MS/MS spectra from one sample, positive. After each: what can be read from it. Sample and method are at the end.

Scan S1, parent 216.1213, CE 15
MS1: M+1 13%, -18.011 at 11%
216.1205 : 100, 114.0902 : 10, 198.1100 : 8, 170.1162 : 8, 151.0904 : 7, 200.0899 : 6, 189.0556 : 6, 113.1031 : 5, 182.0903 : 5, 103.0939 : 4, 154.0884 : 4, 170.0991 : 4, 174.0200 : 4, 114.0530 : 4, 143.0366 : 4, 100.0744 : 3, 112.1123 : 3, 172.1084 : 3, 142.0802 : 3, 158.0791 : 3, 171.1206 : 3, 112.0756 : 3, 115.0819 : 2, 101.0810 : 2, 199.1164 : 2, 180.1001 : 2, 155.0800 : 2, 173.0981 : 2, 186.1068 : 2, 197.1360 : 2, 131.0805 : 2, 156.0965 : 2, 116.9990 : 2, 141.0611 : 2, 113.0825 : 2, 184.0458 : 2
Best ion formula, uncertain: C10H18NO4+. RT 7.1 min.

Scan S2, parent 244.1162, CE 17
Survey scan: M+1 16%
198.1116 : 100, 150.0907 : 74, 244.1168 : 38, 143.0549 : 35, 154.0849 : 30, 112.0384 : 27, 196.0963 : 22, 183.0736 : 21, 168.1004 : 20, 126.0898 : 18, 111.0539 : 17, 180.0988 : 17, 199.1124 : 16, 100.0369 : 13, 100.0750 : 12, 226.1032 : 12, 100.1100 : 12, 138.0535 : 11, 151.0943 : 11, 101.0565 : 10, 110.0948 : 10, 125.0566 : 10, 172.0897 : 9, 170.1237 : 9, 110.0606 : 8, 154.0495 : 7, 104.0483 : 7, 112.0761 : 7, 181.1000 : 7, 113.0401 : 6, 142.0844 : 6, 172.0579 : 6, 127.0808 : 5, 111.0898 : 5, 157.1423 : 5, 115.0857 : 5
Best ion formula, uncertain: C11H18NO5+. A better scan would help confirm this. RT 7.1 min.

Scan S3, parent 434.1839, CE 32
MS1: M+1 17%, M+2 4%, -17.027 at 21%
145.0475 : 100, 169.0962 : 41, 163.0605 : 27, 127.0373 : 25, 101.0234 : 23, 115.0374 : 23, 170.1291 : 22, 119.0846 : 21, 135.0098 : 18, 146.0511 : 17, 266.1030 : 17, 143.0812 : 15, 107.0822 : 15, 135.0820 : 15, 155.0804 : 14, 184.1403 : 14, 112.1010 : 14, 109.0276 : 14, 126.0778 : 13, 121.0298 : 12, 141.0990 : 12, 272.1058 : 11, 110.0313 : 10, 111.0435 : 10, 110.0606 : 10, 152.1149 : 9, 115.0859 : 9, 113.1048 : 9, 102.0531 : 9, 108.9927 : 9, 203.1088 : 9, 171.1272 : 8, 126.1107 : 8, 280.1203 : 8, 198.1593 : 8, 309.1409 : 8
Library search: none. No formula scored well. By mass alone: 155.0804 C7H11N2O2+, 127.0373 C6H7O3+, 119.0846 C9H11+, 115.0859 C5H11N2O+, 115.0374 C5H7O3+, 109.0276 C6H5O2+. RT 7.1 min.

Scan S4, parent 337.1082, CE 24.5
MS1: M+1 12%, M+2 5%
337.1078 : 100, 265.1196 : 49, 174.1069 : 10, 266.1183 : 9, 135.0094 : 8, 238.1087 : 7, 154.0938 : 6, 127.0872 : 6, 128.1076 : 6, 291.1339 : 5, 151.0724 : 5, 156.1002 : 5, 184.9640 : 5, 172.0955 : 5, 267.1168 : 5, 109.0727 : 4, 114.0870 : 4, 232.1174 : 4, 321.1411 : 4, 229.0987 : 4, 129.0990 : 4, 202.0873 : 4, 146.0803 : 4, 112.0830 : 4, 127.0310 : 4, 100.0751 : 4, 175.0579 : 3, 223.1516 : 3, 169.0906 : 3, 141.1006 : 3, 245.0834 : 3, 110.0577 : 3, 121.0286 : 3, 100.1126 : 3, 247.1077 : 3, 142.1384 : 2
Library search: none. No formula scored well. By mass alone: 156.1002 C8H14NO2+, 141.1006 C7H13N2O+, 100.0751 C5H10NO+. RT 7.2 min.

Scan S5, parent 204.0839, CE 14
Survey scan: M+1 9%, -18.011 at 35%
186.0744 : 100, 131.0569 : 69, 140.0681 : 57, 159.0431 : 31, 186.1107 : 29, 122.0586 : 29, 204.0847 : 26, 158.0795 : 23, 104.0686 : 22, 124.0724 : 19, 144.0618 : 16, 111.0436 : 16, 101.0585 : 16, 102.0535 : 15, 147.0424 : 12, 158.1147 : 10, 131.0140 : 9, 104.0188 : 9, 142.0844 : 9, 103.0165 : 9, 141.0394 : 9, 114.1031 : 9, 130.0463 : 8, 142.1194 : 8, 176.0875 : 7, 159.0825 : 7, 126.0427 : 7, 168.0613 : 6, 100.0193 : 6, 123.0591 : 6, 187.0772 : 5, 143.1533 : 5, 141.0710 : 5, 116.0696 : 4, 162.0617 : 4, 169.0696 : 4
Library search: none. No formula scored well. Neutral losses: C2H4O2 to 144.0618, CH2O2 + H2O to 140.0681. By mass alone: 158.0795 C7H12NO3+, 142.0844 C7H12NO2+, 102.0535 C4H8NO2+, 101.0585 C5H9O2+. RT 7.2 min.

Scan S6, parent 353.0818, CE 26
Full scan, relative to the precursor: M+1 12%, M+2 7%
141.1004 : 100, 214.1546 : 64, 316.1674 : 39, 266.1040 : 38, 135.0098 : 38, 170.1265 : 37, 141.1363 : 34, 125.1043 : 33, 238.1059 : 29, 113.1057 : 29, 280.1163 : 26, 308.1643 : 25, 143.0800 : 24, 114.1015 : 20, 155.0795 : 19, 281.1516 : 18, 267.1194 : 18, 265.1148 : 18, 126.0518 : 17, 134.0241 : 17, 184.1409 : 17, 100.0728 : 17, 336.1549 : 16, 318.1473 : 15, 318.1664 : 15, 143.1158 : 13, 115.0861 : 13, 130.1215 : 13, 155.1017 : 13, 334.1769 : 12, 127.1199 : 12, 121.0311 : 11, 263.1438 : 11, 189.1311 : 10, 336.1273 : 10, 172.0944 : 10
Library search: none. No formula scored well. By mass alone: 155.0795 C7H11N2O2+, 143.0800 C6H11N2O2+, 141.1004 C7H13N2O+, 130.1215 C7H16NO+, 114.1015 C5H12N3+, 113.1057 C6H13N2+. RT 7.2 min.

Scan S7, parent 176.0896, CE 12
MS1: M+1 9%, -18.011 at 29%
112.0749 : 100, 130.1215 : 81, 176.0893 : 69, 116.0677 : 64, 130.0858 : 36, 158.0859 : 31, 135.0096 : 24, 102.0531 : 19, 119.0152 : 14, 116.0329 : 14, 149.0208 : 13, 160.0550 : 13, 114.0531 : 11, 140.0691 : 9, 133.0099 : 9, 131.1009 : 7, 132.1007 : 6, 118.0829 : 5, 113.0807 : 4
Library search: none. No formula scored well. Neutral losses: C2H4O2 to 116.0677, CH2O2 + H2O to 112.0749. By mass alone: 132.1007 C6H14NO2+, 116.0329 C4H6NO3+, 112.0749 C6H10NO+. RT 7.2 min.

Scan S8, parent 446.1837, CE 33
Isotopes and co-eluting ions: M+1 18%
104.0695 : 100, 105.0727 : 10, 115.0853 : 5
Best ion formula, uncertain: C16H32NO13+. RT 7.3 min.
Fragment ions: 104.0695: C4H10NO2+
Candidates for C16H31NO13 [M+H]+, with the chance of each: OCCN(CCO)OCC1OC(OC2(CO)OC(CO)C(O)C2O)C(O)C(O)C1O: 14% | other: 86%

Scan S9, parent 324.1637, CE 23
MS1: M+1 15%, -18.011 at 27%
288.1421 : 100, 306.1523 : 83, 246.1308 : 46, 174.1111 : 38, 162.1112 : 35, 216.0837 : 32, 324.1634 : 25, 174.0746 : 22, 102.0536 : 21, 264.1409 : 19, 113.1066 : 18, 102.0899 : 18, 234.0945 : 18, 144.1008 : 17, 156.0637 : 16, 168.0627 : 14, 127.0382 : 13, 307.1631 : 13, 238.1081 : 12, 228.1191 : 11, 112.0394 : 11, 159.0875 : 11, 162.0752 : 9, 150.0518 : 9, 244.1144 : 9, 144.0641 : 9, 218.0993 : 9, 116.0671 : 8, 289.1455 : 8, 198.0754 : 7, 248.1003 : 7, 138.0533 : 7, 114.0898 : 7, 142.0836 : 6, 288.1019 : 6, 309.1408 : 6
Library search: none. Candidate ion formulas, none certain: C13H26NO8+ (69% of fragment height). If right, neutral C13H25NO8, [M+H]+. Under C13H26NO8+: peaks explained: 306.1523 C13H24NO7+, 288.1421 C13H22NO6+, 264.1409 C11H22NO6+, 246.1308 C11H20NO5+, 234.0945 C9H16NO6+, 218.0993 C9H16NO5+, 174.1111 C8H16NO3+, 174.0746 C7H12NO4+, 162.1112 C7H16NO3+, 162.0752 C6H12NO4+, 156.0637 C7H10NO3+, 144.1008 C7H14NO2+, 144.0641 C6H10NO3+, 138.0533 C7H8NO2+, 127.0382 C6H7O3+, 114.0898 C6H12NO+, 102.0899 C5H12NO+, 102.0536 C4H8NO2+. Neutral losses: H2O to 306.1523, 2 H2O to 288.1421, C6H10O5 to 162.1112, C6H12O6 to 144.1008. RT 7.3 min.

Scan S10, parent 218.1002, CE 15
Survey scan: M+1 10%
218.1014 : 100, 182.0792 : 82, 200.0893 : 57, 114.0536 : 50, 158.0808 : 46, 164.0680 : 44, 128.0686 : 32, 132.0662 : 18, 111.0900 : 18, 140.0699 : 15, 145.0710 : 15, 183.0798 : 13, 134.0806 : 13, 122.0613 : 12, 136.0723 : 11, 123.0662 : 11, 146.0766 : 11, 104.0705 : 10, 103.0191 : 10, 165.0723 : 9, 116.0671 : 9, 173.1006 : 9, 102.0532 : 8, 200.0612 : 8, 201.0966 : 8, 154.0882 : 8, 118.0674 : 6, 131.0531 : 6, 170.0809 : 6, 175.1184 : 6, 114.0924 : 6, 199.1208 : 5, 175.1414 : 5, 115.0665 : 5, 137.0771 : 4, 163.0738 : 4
Likely formula C9H17NO6 ([M+H-H2O]+, ion C9H16NO5+). Another ion of the same compound would help confirm this. RT 7.3 min.
Fragment ions: 218.1014: C9H16NO5+ precursor | 200.0893: C9H14NO4+ (loss of H2O) | 182.0792: C9H12NO3+ (loss of 2 H2O) | 164.0680: C9H10NO2+ (loss of 3 H2O) | 140.0699: C7H10NO2+ (loss of C2H6O3) | 134.0806: C5H12NO3+ (loss of C4H4O2) | 128.0686: C6H10NO2+ (loss of C3H6O3) | 123.0662: C7H9NO+• | 114.0536: C5H8NO2+ (loss of C4H8O3) | 104.0705: C4H10NO2+ (loss of C5H6O3) | 102.0532: C4H8NO2+ (loss of C5H8O3)

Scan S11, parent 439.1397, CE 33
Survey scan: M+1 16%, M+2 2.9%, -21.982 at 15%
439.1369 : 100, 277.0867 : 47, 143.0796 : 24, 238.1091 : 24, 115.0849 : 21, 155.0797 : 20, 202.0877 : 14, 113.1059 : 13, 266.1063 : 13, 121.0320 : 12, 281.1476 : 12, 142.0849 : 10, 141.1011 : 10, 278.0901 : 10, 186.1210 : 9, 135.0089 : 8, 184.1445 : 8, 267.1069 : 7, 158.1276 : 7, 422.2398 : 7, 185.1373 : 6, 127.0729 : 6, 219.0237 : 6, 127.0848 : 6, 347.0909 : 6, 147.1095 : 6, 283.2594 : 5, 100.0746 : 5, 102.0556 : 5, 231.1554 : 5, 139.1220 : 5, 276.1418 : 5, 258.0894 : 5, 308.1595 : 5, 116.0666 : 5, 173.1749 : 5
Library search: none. No formula scored well. Neutral losses: C6H10O5 to 277.0867. By mass alone: 158.1276 C7H16N3O+, 155.0797 C7H11N2O2+, 142.0849 C7H12NO2+, 141.1011 C7H13N2O+, 139.1220 C8H15N2+, 113.1059 C6H13N2+, 100.0746 C5H10NO+. RT 7.3 min.

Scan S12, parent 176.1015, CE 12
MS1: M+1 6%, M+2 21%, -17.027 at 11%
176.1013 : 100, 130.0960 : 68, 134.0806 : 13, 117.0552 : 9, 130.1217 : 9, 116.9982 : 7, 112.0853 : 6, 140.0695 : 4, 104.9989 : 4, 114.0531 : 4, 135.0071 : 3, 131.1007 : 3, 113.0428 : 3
Likely Citrulline, NC(=O)NCCCC(N)C(=O)O (C6H13N3O3, [M+H]+). Likely class: Carboxylic acids and derivatives. A better scan would help confirm this. RT 7.3 min.
Fragment ions: 176.1013: C6H14N3O3+ precursor | 134.0806: C5H12NO3+ (loss of CH2N2) | 130.0960: C5H12N3O+ (loss of CH2O2) | 114.0531: C5H8NO2+ (loss of CH6N2O) | 112.0853: C5H10N3+ (loss of CH2O2 + H2O)
Candidates for C6H13N3O3 [M+H]+, with the chance of each: Citrulline, NC(=O)NCCCC(N)C(=O)O: 80% | other: 20%

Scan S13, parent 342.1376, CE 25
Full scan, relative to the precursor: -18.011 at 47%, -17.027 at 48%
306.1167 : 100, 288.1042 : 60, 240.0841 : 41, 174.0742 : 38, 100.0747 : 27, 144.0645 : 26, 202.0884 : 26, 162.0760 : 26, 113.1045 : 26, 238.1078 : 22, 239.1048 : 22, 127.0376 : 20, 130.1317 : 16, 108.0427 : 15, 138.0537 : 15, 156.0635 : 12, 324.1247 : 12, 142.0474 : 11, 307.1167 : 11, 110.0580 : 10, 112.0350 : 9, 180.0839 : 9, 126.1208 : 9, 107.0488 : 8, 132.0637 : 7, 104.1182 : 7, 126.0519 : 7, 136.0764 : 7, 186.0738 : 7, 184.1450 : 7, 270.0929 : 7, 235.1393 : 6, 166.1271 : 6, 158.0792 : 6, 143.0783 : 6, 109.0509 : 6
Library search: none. Candidate ion formulas, none certain: C13H20N5O6+ (65% of fragment height). Neutral losses: 2 H2O to 306.1167, C6H12O6 to 162.0760. By mass alone: 174.0742 C7H12NO4+, 162.0760 C7H8N5+, 158.0792 C7H12NO3+, 144.0645 C6H10NO3+, 138.0537 C7H8NO2+, 127.0376 C6H7O3+, 100.0747 C5H10NO+. RT 7.4 min.

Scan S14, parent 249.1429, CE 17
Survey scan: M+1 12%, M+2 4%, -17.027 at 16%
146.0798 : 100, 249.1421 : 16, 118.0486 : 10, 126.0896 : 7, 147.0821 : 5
Likely formula C10H20N2O5 ([M+H]+, ion C10H21N2O5+). Likely class: Carboxylic acids and derivatives. RT 7.4 min.
Fragment ions: 249.1421: C10H21N2O5+ precursor | 146.0798: C6H12NO3+ (loss of C4H9NO2) | 126.0896: C7H12NO+ (loss of C3H9NO4) | 118.0486: C4H8NO3+ (loss of C6H13NO2)

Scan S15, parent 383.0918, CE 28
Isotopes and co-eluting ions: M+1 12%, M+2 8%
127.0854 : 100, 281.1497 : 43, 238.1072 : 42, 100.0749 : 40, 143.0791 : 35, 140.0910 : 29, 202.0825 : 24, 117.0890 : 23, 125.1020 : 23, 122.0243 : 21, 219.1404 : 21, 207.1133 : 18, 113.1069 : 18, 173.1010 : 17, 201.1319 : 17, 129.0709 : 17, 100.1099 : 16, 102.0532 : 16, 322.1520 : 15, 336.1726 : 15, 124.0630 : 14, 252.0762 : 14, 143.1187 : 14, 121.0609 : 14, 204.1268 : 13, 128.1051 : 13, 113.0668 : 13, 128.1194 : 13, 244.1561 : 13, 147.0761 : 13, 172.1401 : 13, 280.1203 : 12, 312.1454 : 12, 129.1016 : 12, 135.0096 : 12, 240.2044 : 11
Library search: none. No formula scored well. By mass alone: 127.0854 C6H11N2O+, 100.0749 C5H10NO+. RT 7.5 min.

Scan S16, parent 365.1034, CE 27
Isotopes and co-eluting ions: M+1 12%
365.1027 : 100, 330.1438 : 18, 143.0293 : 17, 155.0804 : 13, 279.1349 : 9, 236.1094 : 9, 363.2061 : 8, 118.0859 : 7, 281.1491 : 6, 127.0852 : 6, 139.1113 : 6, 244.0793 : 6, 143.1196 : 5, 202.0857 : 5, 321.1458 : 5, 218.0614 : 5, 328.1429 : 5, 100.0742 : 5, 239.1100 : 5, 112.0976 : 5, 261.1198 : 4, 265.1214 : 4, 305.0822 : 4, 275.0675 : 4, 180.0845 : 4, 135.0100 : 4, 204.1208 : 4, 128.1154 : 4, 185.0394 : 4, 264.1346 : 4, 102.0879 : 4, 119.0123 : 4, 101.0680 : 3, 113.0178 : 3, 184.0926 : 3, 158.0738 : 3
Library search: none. No formula scored well. Neutral losses: C2H4O2 to 305.0822. By mass alone: 155.0804 C7H11N2O2+, 127.0852 C6H11N2O+, 100.0742 C5H10NO+. RT 7.5 min.

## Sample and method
Species: Homo sapiens
MS platform: Agilent 6550 QTOF
Clinical group: unexplained infertility
Material: follicular fluid
Method: HILIC positive mode
Sample: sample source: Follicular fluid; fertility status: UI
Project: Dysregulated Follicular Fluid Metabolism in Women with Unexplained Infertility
